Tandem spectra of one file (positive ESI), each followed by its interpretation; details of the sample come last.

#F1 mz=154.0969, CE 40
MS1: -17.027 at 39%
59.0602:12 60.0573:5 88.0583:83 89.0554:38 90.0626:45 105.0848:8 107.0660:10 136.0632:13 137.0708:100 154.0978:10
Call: Precursor loses NH3 to 137.0708. No formula scored well. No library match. Eluted at 677 s.

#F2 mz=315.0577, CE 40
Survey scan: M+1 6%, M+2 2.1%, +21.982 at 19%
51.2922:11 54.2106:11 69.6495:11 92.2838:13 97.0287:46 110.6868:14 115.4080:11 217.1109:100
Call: Tentative composition C8H16N2O9P+. A better scan would help confirm this. Some main peaks are unassigned, so the spectrum may be mixed. Eluted at 718 s.

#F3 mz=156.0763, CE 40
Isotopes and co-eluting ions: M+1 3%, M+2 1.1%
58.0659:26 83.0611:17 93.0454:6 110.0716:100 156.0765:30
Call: Likely histidine, NC(Cc1c[nH]cn1)C(=O)O or a close isomer (C6H9N3O2, [M+H]+). Class: Carboxylic acids and derivatives. Eluted at 812 s.
Annotated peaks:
- 58.0659 C3H8N+
- 83.0611 C4H7N2+
- 93.0454 C5H5N2+
- 110.0716 C5H8N3+
- 156.0765 precursor
Candidates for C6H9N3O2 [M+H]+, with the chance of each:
- histidine, NC(Cc1c[nH]cn1)C(=O)O, p=0.44
- none of these, p=0.56

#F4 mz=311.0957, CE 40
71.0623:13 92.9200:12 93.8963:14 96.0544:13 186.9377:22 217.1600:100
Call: Likely multiply charged ion. This ion alone may not settle the call. Eluted at 856 s.

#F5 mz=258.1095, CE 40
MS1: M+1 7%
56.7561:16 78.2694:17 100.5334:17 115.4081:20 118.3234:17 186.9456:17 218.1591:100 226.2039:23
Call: Tentative composition C8H21NO6P+. Some main peaks are unassigned, so the spectrum may be mixed. Eluted at 912 s.

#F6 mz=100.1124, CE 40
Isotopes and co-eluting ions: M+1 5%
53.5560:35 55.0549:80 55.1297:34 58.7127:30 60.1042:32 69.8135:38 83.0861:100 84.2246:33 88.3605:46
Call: The ion is C6H14N+. Some main peaks are unassigned, so the spectrum may be mixed. Eluted at 959 s.

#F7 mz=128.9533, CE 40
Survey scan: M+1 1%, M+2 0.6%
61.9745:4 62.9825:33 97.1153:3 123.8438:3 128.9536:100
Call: Likely inorganic or metal-containing ion. Eluted at 1482 s.

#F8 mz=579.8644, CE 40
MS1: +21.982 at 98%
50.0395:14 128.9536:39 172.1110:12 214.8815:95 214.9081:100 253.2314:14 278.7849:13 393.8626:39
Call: Likely inorganic or metal-containing ion. Eluted at 1491 s.

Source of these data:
Acquired on: Thermo Q Exactive Orbitrap
Run type: medium control
Material: DMEM with 10% fetal bovine serum
Sample metadata: group: +DON; chromatography: HILIC; SeQuant ZIC-pHILIC 5um polymer, 150x2.1mm
Data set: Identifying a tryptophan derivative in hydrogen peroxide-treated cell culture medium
